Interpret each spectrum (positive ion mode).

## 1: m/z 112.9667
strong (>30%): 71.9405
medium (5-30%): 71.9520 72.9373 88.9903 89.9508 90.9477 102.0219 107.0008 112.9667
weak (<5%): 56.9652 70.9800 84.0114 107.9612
Likely inorganic or metal-containing ion. This scan alone may not settle the call. Eluted at 14 s.

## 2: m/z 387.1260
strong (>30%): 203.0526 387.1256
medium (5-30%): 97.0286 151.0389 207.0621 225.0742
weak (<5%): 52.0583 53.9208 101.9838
Tentatively Harpagide, CC1(O)CC(O)C2(O)C=COC(OC3OC(CO)C(O)C(O)C3O)C12 or a related isomer (C15H24O10, [M+Na]+). Likely class: Prenol lipids. Eluted at 38 s.
Ranked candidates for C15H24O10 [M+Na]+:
- Harpagide, CC1(O)CC(O)C2(O)C=COC(OC3OC(CO)C(O)C(O)C3O)C12: 27%
- something else: 73%
Annotated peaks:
- 387.1256 = C15H24NaO10+ (precursor)
- 225.0742 = C9H14NaO5+
- 207.0621 = C9H12NaO4+
- 203.0526 = C6H12NaO6+
- 151.0389 = C8H7O3+
- 97.0286 = C5H5O2+

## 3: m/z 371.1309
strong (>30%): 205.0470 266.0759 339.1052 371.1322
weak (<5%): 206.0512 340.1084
Losses from the precursor: CH4O to 339.1052. Tentative formulas, best first: C15H24NaO9+ (89% of fragment height). Top candidate: [M+Na]+ of C15H24O9. Under C15H24NaO9+: peaks explained: 339.1052 C14H20NaO8+, 205.0470 C9H10NaO4+. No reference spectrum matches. Eluted at 34 s.

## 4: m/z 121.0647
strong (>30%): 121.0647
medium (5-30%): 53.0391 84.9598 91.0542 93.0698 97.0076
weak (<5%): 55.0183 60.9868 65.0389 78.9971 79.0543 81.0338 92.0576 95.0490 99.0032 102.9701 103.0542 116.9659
Composition C8H9O+; not identified further. Eluted at 37 s.
Annotated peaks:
- 121.0647 = C8H9O+ (precursor)
- 103.0542 = C8H7+ (loss of H2O)
- 95.0490 = C6H7O+ (loss of C2H2)
- 93.0698 = C7H9+ (loss of CO)
- 91.0542 = C7H7+ (loss of CH2O)
- 81.0338 = C5H5O+ (loss of C3H4)
- 79.0543 = C6H7+ (loss of C2H2O)
- 65.0389 = C5H5+ (loss of C3H4O)
- 55.0183 = C3H3O+ (loss of C5H6)
- 53.0391 = C4H5+ (loss of C4H4O)

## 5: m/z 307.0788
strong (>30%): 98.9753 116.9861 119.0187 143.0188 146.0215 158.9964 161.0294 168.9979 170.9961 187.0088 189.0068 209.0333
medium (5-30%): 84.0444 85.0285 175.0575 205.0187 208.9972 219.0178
Low-mass fragments fit 85.0285 C4H5O2+, 84.0444 C4H6NO+. Commonly read as 84.0444 (glutamate or glutamine fragment), though other structures fit. No confident formula. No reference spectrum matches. Eluted at 18 s.

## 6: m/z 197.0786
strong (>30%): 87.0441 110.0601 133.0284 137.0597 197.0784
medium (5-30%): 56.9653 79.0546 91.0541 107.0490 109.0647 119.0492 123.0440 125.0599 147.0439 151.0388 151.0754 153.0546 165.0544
Best ion formula, uncertain: C8H14NaO4+. The call may need more than this one scan. Eluted at 28 s.
Annotated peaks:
- 197.0784 = C8H14NaO4+ (precursor)
- 137.0597 = C8H9O2+ (loss of H5NaO2)
- 125.0599 = C7H9O2+ (loss of CH5NaO2)
- 123.0440 = C7H7O2+ (loss of CH7NaO2)
- 119.0492 = C8H7O+ (loss of H7NaO3)
- 109.0647 = C7H9O+ (loss of CH5NaO3)
- 107.0490 = C7H7O+ (loss of CH7NaO3)
- 91.0541 = C7H7+
- 87.0441 = C4H7O2+
- 79.0546 = C6H7+

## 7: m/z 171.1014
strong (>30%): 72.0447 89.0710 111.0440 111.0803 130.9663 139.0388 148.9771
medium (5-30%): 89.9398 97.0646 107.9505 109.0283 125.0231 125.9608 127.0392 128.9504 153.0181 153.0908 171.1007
Best ion formula, uncertain: C9H15O3+. Some main peaks are unassigned, so the spectrum may be mixed. Eluted at 39 s.

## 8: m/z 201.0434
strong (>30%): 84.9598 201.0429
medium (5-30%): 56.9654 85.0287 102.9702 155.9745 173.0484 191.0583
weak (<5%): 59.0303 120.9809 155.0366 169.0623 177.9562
Likely inorganic or metal-containing ion. Eluted at 42 s.

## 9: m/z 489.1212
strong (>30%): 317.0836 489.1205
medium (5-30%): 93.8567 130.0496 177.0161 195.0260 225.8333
Best ion formula, uncertain: C18H26NaO14+. Eluted at 26 s.
Annotated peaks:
- 489.1205 = C18H26NaO14+ (precursor)
- 317.0836 = C11H18NaO9+
- 195.0260 = C7H8NaO5+
- 177.0161 = C7H6NaO4+

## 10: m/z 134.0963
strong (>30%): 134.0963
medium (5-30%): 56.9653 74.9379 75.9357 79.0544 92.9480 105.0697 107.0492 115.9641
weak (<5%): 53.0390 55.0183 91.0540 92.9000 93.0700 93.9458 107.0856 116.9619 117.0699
Composition C9H12N+; not identified further. Eluted at 35 s.

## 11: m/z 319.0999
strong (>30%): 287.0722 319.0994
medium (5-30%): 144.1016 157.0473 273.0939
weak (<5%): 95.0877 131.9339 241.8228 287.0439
Losses from the precursor: CH2O2 to 273.0939, C6H10O5 to 157.0473. Low-mass fragments fit 144.1016 C7H14NO2+. No confident formula. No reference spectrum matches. Eluted at 25 s.

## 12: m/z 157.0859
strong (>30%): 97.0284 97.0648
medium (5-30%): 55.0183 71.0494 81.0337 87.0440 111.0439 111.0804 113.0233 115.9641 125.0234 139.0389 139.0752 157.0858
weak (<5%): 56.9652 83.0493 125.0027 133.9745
Composition C8H13O3+; not identified further. This scan alone may not settle the call. Eluted at 28 s.
Annotated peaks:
- 157.0858 = C8H13O3+ (precursor)
- 139.0752 = C8H11O2+ (loss of H2O)
- 113.0233 = C5H5O3+ (loss of C3H8)
- 111.0804 = C7H11O+ (loss of CH2O2)
- 111.0439 = C6H7O2+ (loss of C2H6O)
- 97.0648 = C6H9O+ (loss of C2H4O2)
- 97.0284 = C5H5O2+ (loss of C3H8O)
- 87.0440 = C4H7O2+ (loss of C4H6O)
- 83.0493 = C5H7O+ (loss of C3H6O2)
- 81.0337 = C5H5O+ (loss of C3H8O2)
- 71.0494 = C4H7O+ (loss of C4H6O2)
- 55.0183 = C3H3O+

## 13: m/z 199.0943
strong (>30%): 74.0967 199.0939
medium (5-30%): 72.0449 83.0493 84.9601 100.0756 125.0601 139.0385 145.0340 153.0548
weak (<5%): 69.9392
Low-mass fragments fit 153.0548 C8H9O3+, 139.0385 C7H7O3+, 125.0601 C7H9O2+. No confident formula. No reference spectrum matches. Eluted at 38 s.

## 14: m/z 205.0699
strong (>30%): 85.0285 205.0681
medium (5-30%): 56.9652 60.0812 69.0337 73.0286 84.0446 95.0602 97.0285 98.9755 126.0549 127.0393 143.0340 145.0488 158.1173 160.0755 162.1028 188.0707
Losses from the precursor: C2H4O2 to 145.0488, C5H8O4 to 73.0286. Low-mass fragments fit 143.0340 C6H7O4+, 127.0393 C6H7O3+, 126.0549 C6H8NO2+, 97.0285 C5H5O2+, 95.0602 C5H7N2+, 85.0285 C4H5O2+, 84.0446 C4H6NO+, 73.0286 C3H5O2+, 69.0337 C4H5O+. Commonly read as 85.0285 (the acylcarnitine marker), 84.0446 (glutamate or glutamine fragment), though other structures fit. No confident formula. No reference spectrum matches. Eluted at 24 s.

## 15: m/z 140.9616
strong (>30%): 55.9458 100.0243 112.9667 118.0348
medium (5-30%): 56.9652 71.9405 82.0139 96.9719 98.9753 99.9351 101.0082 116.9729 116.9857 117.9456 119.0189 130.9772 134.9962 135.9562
Likely inorganic or metal-containing ion. This scan alone may not settle the call. Eluted at 14 s.

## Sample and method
Source given for the study: C57BL/6N
Mass spectrometer: Q Exactive
Preparation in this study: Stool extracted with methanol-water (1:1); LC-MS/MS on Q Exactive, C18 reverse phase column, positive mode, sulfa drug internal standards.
Time: surgery
Material: rodent bedding
Latitude and longitude as deposited: 42.06 N, 87.67 W
Method: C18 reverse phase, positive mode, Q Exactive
Extract: methanol-water (1:1)
Title: ONR Primary - Stool
Tags: sleep, GNPS, ONR, Stool, Metabolomics
MassIVE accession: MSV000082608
